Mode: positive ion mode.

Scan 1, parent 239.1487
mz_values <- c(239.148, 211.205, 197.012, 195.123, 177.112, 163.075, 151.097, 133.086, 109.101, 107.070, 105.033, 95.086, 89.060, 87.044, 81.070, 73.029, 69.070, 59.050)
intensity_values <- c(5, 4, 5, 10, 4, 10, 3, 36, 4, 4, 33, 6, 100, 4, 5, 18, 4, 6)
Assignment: Likely pentaethylene glycol, OCCOCCOCCOCCOCCO or a close isomer (C10H22O6, [M+H]+). Confidence 0.72. Elutes at 4.1 min.
Structure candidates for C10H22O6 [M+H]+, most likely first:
  pentaethylene glycol, OCCOCCOCCOCCOCCO 32%
  none of these 68%
Peaks:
  239.148: C10H23O6+ (precursor)
  195.123: C8H19O5+ (C2H4O lost)
  133.086: C6H13O3+
  105.033: C7H5O+
  95.086: C7H11+
  89.060: C4H9O2+
  81.070: C6H9+
  73.029: C3H5O2+
  59.050: C3H7O+

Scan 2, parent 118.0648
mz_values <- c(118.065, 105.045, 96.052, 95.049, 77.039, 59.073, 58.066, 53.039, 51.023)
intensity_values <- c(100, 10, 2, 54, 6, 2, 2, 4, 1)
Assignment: Best ion formula, uncertain: C8H8N+. Elutes at 4.0 min.

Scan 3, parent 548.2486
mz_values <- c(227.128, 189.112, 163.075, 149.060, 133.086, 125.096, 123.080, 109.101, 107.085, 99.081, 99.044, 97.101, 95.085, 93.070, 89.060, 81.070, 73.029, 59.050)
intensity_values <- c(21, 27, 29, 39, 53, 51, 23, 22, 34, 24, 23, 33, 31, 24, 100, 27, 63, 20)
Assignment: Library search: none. Tentative formulas, best first: C28H38NO10+, score 0.74. Top candidate: [M+NH4]+ of C28H34O10. Under C28H38NO10+: fragment formulas: 227.128 C12H19O4+, 189.112 C9H17O4+, 163.075 C10H11O2+, 149.060 C9H9O2+, 133.086 C6H13O3+, 125.096 C8H13O+, 123.080 C8H11O+, 109.101 C8H13+, 107.085 C8H11+, 99.081 C6H11O+, 99.044 C5H7O2+, 97.101 C7H13+, 95.085 C7H11+, 93.070 C7H9+, 89.060 C4H9O2+, 81.070 C6H9+, 73.029 C3H5O2+, 59.050 C3H7O+. Elutes at 4.1 min.

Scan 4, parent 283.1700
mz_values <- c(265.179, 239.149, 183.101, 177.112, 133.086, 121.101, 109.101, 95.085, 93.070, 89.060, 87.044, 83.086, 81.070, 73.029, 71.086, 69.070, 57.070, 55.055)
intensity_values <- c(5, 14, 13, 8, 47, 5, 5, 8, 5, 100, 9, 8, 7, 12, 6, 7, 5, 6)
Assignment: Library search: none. No formula scored well. Fragments with one fitting formula: 133.086 C6H13O3+, 121.101 C9H13+, 109.101 C8H13+, 95.085 C7H11+, 89.060 C4H9O2+, 87.044 C4H7O2+, 83.086 C6H11+, 81.070 C6H9+, 73.029 C3H5O2+, 71.086 C5H11+, 69.070 C5H9+, 55.055 C4H7+. Elutes at 4.1 min.

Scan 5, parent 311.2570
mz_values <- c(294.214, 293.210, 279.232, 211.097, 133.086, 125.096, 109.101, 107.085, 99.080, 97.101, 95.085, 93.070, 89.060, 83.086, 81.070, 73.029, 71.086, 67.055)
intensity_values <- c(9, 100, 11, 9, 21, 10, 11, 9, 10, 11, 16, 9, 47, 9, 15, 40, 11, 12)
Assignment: Best ion formula, uncertain: C19H35O3+. Confidence 0.59. Elutes at 4.2 min.
Peaks:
  279.232: C18H31O2+ (CH4O lost)
  125.096: C8H13O+
  109.101: C8H13+
  107.085: C8H11+
  99.080: C6H11O+
  97.101: C7H13+
  95.085: C7H11+
  93.070: C7H9+
  83.086: C6H11+
  81.070: C6H9+
  73.029: C3H5O2+
  71.086: C5H11+
  67.055: C5H7+

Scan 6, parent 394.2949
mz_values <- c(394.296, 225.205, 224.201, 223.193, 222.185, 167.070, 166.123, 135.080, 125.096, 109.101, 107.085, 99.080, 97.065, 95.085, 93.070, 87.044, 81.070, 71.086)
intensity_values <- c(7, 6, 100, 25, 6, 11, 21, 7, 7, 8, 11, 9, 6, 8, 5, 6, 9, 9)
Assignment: Best ion formula, uncertain: C23H40NO4+. Confidence 0.88. Elutes at 4.2 min.
Peaks:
  394.296: C23H40NO4+ (precursor)
  224.201: C14H26NO+
  222.185: C14H24NO+
  167.070: C9H11O3+
  166.123: C10H16NO+
  135.080: C9H11O+
  125.096: C8H13O+
  109.101: C8H13+
  107.085: C8H11+
  99.080: C6H11O+
  97.065: C6H9O+
  95.085: C7H11+
  93.070: C7H9+
  87.044: C4H7O2+
  81.070: C6H9+
  71.086: C5H11+

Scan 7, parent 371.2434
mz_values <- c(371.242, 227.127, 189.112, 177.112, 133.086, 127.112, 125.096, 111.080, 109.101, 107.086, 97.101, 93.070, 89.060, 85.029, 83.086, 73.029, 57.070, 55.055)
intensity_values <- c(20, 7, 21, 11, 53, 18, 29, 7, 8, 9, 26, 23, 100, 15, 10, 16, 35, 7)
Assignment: Best ion formula, uncertain: C20H35O6+. A better scan would help confirm this. Confidence 0.84. Elutes at 4.1 min.
Peaks:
  371.242: C20H35O6+ (precursor)
  227.127: C12H19O4+
  189.112: C9H17O4+
  177.112: C8H17O4+
  133.086: C6H13O3+
  127.112: C8H15O+
  125.096: C8H13O+
  111.080: C7H11O+
  109.101: C8H13+
  107.086: C8H11+
  97.101: C7H13+
  93.070: C7H9+
  89.060: C4H9O2+
  85.029: C4H5O2+
  83.086: C6H11+
  73.029: C3H5O2+
  57.070: C4H9+
  55.055: C4H7+

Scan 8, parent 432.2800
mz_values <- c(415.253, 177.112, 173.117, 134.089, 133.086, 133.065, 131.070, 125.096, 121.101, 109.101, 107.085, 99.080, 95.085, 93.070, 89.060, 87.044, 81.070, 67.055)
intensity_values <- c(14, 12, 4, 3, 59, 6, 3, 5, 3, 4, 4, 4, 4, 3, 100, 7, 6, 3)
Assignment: [M+NH4]+ of C18H38O10, probably Nonaethylene glycol, OCCOCCOCCOCCOCCOCCOCCOCCOCCO. Class: Organooxygen compounds. Confidence 0.84. Elutes at 4.2 min.
Structure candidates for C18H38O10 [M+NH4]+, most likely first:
  Nonaethylene glycol, OCCOCCOCCOCCOCCOCCOCCOCCOCCO 84%
  none of these 16%
Peaks:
  415.253: C18H39O10+ (NH3 lost)
  177.112: C8H17O4+ (piece *CCOCCOCCOCCO)
  173.117: C9H17O3+
  133.086: C6H13O3+ (piece *CCOCCOCCO)
  133.065: C9H9O+
  125.096: C8H13O+
  109.101: C8H13+
  95.085: C7H11+
  89.060: C4H9O2+ (piece *CCOCCO)
  87.044: C4H7O2+
  81.070: C6H9+

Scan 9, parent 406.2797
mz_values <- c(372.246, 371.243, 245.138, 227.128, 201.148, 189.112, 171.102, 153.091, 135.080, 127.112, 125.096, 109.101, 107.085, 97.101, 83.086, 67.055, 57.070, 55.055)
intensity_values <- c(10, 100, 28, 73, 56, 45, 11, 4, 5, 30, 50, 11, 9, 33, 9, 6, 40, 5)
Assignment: Best ion formula, uncertain: C20H40NO7+. Elutes at 4.1 min.
Peaks:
  371.243: C20H35O6+ (H2O + NH3 lost)
  245.138: C12H21O5+
  201.148: C11H21O3+
  189.112: C9H17O4+
  171.102: C9H15O3+
  153.091: C9H13O2+
  135.080: C9H11O+
  127.112: C8H15O+
  125.096: C8H13O+
  109.101: C8H13+
  107.085: C8H11+
  97.101: C7H13+
  83.086: C6H11+
  67.055: C5H7+
  57.070: C4H9+
  55.055: C4H7+

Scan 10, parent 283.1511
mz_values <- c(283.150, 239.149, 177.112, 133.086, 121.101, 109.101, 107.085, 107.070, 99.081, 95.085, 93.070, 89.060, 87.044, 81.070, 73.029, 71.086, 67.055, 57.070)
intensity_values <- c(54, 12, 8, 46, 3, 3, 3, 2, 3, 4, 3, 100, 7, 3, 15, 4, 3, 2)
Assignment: Ion C13H24NaO5+, likely [M+Na]+ of C13H24O5; structure open. Another ion of the same compound would help confirm this. Confidence 0.74. Elutes at 4.2 min.
Peaks:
  283.150: C13H24NaO5+ (precursor)
  177.112: C8H17O4+
  133.086: C6H13O3+
  95.085: C7H11+
  89.060: C4H9O2+
  87.044: C4H7O2+
  73.029: C3H5O2+

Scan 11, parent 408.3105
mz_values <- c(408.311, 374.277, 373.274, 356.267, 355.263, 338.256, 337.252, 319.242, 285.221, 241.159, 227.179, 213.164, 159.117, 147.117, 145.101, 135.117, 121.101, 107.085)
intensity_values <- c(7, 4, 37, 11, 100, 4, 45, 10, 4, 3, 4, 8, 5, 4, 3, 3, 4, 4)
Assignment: [M+NH4]+ of C24H38O4; a weak lead is 7alpha-hydroxy-3-oxo-5beta-cholan-24-oate, CC(CCC(=O)O)C1CCC2C3C(O)CC4CC(=O)CCC4(C)C3CCC12C or something close to it. Class: Steroids and steroid derivatives. Confidence 0.68. Elutes at 4.0 min.
Structure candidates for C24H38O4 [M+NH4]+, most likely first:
  Apocholic acid, CC(CCC(=O)O)C1CCC2=C3CCC4CC(O)CCC4(C)C3CC(O)C21C 30%
  7alpha-hydroxy-3-oxo-5beta-cholan-24-oate, CC(CCC(=O)O)C1CCC2C3C(O)CC4CC(=O)CCC4(C)C3CCC12C 12%
  none of these 58%
Peaks:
  408.311: C24H42NO4+ (precursor)
  373.274: C24H37O3+ (H2O + NH3 lost)
  355.263: C24H35O2+ (2 H2O + NH3 lost)
  337.252: C24H33O+ (H9NO3 lost)
  319.242: C24H31+ (H11NO4 lost)
  213.164: C16H21+
  159.117: C12H15+

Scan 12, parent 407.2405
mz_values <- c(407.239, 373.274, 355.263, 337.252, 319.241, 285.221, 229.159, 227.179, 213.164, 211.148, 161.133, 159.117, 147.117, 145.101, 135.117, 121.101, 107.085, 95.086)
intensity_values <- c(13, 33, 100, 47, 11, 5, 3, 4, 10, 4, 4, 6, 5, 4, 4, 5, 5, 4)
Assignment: Best ion formula, uncertain: C21H36NaO6+. A better scan would help confirm this. Much of the strong signal is not assigned to this ion. Elutes at 4.0 min.

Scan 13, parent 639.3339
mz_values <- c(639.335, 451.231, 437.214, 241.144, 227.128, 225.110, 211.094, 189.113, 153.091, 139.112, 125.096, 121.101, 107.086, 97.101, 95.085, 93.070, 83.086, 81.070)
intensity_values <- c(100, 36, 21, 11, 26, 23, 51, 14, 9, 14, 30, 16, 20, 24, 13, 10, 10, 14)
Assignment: Best ion formula, uncertain: C31H52NaO12+. Elutes at 4.0 min.
Peaks:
  639.335: C31H52NaO12+ (precursor)
  437.214: C21H34NaO8+
  241.144: C13H21O4+
  227.128: C12H19O4+
  225.110: C10H18NaO4+
  211.094: C9H16NaO4+
  189.113: C9H17O4+
  153.091: C9H13O2+
  139.112: C9H15O+
  125.096: C8H13O+
  121.101: C9H13+
  107.086: C8H11+
  97.101: C7H13+
  95.085: C7H11+
  93.070: C7H9+
  83.086: C6H11+
  81.070: C6H9+

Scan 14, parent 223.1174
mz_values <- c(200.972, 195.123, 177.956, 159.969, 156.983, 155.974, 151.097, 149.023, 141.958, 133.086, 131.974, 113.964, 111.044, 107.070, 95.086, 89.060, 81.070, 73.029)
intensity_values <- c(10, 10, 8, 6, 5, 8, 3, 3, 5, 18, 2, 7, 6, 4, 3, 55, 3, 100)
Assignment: [M+H]+ of C9H18O6; a weak lead is 2-[2-[2-(2-hydroxyethoxy)ethoxy]ethoxy]ethyl formate, O=COCCOCCOCCOCCO or something close to it. Confidence 0.52. Elutes at 4.2 min.
Structure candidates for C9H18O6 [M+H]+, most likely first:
  2-[2-[2-(2-hydroxyethoxy)ethoxy]ethoxy]ethyl formate, O=COCCOCCOCCOCCO 43%
  none of these 57%
Peaks:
  195.123: C8H19O5+ (CO lost)
  133.086: C6H13O3+ (C3H6O3 lost)
  111.044: C6H7O2+
  107.070: C4H11O3+
  89.060: C4H9O2+
  73.029: C3H5O2+

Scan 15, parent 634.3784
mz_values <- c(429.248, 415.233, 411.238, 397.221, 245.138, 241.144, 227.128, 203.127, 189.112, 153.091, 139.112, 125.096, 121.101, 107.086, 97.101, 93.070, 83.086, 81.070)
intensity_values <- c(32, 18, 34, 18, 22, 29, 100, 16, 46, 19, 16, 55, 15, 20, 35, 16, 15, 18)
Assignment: Best ion formula, uncertain: C31H56NO12+. Elutes at 4.0 min.
Peaks:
  429.248: C22H37O8+
  415.233: C21H35O8+
  411.238: C22H35O7+
  397.221: C21H33O7+
  245.138: C12H21O5+
  241.144: C13H21O4+
  227.128: C12H19O4+
  203.127: C10H19O4+
  189.112: C9H17O4+
  153.091: C9H13O2+
  139.112: C9H15O+
  125.096: C8H13O+
  121.101: C9H13+
  107.086: C8H11+
  97.101: C7H13+
  93.070: C7H9+
  83.086: C6H11+
  81.070: C6H9+

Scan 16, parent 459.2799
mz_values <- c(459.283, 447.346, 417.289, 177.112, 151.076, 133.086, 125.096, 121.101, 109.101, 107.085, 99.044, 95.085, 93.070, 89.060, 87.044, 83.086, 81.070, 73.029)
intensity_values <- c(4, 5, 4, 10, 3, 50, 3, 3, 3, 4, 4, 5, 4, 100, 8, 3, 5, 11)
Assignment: [M+H]+ of C20H42O11; best candidate, uncertain: decaethylene glycol, OCCOCCOCCOCCOCCOCCOCCOCCOCCOCCO. Class: Organooxygen compounds. Confidence 0.64. Elutes at 4.0 min.
Structure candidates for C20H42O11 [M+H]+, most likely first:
  decaethylene glycol, OCCOCCOCCOCCOCCOCCOCCOCCOCCOCCO 64%
  none of these 36%
Peaks:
  459.283: C20H43O11+ (precursor)
  177.112: C8H17O4+
  133.086: C6H13O3+
  95.085: C7H11+
  93.070: C7H9+
  89.060: C4H9O2+
  87.044: C4H7O2+
  81.070: C6H9+
  73.029: C3H5O2+

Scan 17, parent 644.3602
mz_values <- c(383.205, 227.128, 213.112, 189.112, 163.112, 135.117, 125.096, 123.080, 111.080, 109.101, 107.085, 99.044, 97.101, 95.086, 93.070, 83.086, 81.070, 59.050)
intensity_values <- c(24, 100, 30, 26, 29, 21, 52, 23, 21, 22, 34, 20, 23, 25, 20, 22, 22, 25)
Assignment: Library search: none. Tentative formulas, best first: C39H50NO7+, score 0.08. Fragments with one fitting formula: 135.117 C10H15+, 125.096 C8H13O+, 111.080 C7H11O+, 109.101 C8H13+, 107.085 C8H11+, 99.044 C5H7O2+, 97.101 C7H13+, 95.086 C7H11+, 93.070 C7H9+, 83.086 C6H11+, 81.070 C6H9+, 59.050 C3H7O+. Elutes at 4.0 min.

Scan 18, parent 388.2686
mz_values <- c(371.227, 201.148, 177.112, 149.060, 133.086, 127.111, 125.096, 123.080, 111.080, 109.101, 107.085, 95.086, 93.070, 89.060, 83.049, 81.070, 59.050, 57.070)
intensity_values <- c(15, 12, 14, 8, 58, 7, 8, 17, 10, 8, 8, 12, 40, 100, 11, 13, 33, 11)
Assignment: Ion C20H38NO6+, likely [M+NH4]+ of C20H34O6; structure open. A better scan would help confirm this. Confidence 0.77. Elutes at 4.0 min.
Peaks:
  201.148: C11H21O3+
  177.112: C8H17O4+
  149.060: C9H9O2+
  133.086: C6H13O3+
  127.111: C8H15O+
  125.096: C8H13O+
  123.080: C8H11O+
  111.080: C7H11O+
  109.101: C8H13+
  107.085: C8H11+
  95.086: C7H11+
  93.070: C7H9+
  89.060: C4H9O2+
  83.049: C5H7O+
  81.070: C6H9+
  59.050: C3H7O+
  57.070: C4H9+

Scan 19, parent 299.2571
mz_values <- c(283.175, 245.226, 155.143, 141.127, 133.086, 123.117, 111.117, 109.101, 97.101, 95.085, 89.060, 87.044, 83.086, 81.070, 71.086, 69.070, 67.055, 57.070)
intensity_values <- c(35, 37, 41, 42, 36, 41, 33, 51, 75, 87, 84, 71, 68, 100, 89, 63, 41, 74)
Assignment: Ion C18H35O3+, likely [M+H]+ of C18H34O3; structure open. Confidence 0.83. Elutes at 4.1 min.
Structure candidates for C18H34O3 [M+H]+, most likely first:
  9-Oxooctadecanoic acid, CCCCCCCCCC(=O)CCCCCCCC(=O)O 30%
  10-Oxooctadecanoic acid, CCCCCCCCC(=O)CCCCCCCCC(=O)O 5%
  FA 18:1+1O, CCCCCCCCC1OC1CCCCCCCC(=O)O 4%
  none of these 61%
Peaks:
  245.226: C18H29+ (3 H2O lost)
  155.143: C10H19O+
  141.127: C9H17O+
  123.117: C9H15+
  111.117: C8H15+
  109.101: C8H13+
  97.101: C7H13+
  95.085: C7H11+
  87.044: C4H7O2+
  83.086: C6H11+
  81.070: C6H9+
  71.086: C5H11+
  69.070: C5H9+
  67.055: C5H7+
  57.070: C4H9+

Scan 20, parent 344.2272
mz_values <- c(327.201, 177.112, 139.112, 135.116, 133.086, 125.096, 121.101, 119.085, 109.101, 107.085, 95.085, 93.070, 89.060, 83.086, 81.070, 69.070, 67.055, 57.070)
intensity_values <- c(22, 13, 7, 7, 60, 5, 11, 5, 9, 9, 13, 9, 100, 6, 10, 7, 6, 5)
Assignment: [M+NH4]+ of C14H30O8; best candidate, uncertain: heptaethylene glycol, OCCOCCOCCOCCOCCOCCOCCO. Confidence 0.63. Elutes at 4.2 min.
Structure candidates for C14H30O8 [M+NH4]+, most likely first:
  heptaethylene glycol, OCCOCCOCCOCCOCCOCCOCCO 63%
  none of these 37%
Peaks:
  327.201: C14H31O8+ (NH3 lost)
  177.112: C8H17O4+
  139.112: C9H15O+
  135.116: C10H15+
  133.086: C6H13O3+
  125.096: C8H13O+
  121.101: C9H13+
  119.085: C9H11+
  109.101: C8H13+
  107.085: C8H11+
  95.085: C7H11+
  93.070: C7H9+
  89.060: C4H9O2+
  83.086: C6H11+
  81.070: C6H9+
  69.070: C5H9+
  67.055: C5H7+
  57.070: C4H9+

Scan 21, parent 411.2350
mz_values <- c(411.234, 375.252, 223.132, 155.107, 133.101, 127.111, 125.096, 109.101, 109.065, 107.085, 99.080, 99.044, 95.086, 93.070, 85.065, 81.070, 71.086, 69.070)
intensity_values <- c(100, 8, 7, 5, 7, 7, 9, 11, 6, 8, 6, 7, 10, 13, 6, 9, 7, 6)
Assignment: Best ion formula, uncertain: C20H36NaO7+. This spectrum alone may not be enough to confirm it. Confidence 0.51. Elutes at 4.1 min.
Peaks:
  411.234: C20H36NaO7+ (precursor)
  223.132: C13H19O3+
  155.107: C9H15O2+
  133.101: C10H13+
  127.111: C8H15O+
  125.096: C8H13O+
  109.101: C8H13+
  109.065: C7H9O+
  107.085: C8H11+
  99.080: C6H11O+
  99.044: C5H7O2+
  95.086: C7H11+
  93.070: C7H9+
  85.065: C5H9O+
  81.070: C6H9+
  71.086: C5H11+
  69.070: C5H9+

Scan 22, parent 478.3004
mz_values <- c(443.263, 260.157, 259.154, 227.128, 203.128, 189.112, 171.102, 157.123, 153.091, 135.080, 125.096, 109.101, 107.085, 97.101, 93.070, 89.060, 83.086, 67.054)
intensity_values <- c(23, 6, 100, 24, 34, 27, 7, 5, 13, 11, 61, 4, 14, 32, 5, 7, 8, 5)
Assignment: Best ion formula, uncertain: C23H44NO9+. Elutes at 4.2 min.
Peaks:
  443.263: C23H39O8+ (H2O + NH3 lost)
  259.154: C13H23O5+
  227.128: C12H19O4+
  203.128: C10H19O4+
  189.112: C9H17O4+
  171.102: C9H15O3+
  157.123: C9H17O2+
  153.091: C9H13O2+
  135.080: C9H11O+
  125.096: C8H13O+
  109.101: C8H13+
  107.085: C8H11+
  97.101: C7H13+
  93.070: C7H9+
  89.060: C4H9O2+
  83.086: C6H11+
  67.054: C5H7+

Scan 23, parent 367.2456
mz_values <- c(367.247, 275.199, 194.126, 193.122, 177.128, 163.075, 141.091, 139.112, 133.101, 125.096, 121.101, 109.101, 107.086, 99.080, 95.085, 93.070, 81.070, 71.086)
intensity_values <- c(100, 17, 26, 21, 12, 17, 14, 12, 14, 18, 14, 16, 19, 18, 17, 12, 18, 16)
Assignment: Best ion formula, uncertain: C21H35O5+. A better scan would help confirm this. Confidence 0.73. Elutes at 4.0 min.
Peaks:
  367.247: C21H35O5+ (precursor)
  275.199: C18H27O2+ (C3H8O3 lost)
  193.122: C12H17O2+
  177.128: C12H17O+
  163.075: C10H11O2+
  141.091: C8H13O2+
  139.112: C9H15O+
  133.101: C10H13+
  125.096: C8H13O+
  121.101: C9H13+
  109.101: C8H13+
  107.086: C8H11+
  99.080: C6H11O+
  95.085: C7H11+
  93.070: C7H9+
  81.070: C6H9+
  71.086: C5H11+

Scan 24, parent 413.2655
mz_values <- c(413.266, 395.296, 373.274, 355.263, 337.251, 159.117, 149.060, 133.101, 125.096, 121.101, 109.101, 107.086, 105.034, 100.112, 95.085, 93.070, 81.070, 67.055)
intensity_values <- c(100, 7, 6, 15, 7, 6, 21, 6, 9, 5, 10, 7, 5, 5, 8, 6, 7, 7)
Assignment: Best ion formula, uncertain: C24H38NaO4+. Confidence 0.86. Elutes at 4.0 min.
Structure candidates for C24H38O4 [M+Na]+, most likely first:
  3a,7k-chenodeoxy-cholic-acid, CC(CCC(=O)O)C1CCC2C3C(=O)CC4CC(O)CCC4(C)C3CCC12C 17%
  12-Ketolithocholic acid, CC(CCC(=O)O)C1CCC2C3CCC4CC(O)CCC4(C)C3CC(=O)C12C 4%
  none of these 79%
Peaks:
  413.266: C24H38NaO4+ (precursor)
  373.274: C24H37O3+ (HNaO lost)
  355.263: C24H35O2+ (H3NaO2 lost)
  159.117: C12H15+
  149.060: C9H9O2+
  133.101: C10H13+
  125.096: C8H13O+
  121.101: C9H13+
  109.101: C8H13+
  107.086: C8H11+
  105.034: C7H5O+
  95.085: C7H11+
  93.070: C7H9+
  81.070: C6H9+
  67.055: C5H7+

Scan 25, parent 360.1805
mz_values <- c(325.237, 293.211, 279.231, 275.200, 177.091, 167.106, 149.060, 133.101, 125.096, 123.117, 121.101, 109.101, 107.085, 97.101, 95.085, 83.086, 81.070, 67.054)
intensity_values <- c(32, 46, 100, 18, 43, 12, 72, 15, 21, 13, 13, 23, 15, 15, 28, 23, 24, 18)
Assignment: Best ion formula, uncertain: C20H26NO5+. Confidence 0.63. Elutes at 4.2 min.
Peaks:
  177.091: C11H13O2+
  167.106: C10H15O2+
  149.060: C9H9O2+
  133.101: C10H13+
  125.096: C8H13O+
  123.117: C9H15+
  121.101: C9H13+
  109.101: C8H13+
  107.085: C8H11+
  97.101: C7H13+
  95.085: C7H11+
  83.086: C6H11+
  81.070: C6H9+
  67.054: C5H7+

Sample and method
Source given for the study: environmental samples
MS platform: Q Exactive
Preparation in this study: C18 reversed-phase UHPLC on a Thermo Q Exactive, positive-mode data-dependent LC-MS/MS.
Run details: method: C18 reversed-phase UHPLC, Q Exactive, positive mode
Project: EMP 500 Metabolomics
Keywords: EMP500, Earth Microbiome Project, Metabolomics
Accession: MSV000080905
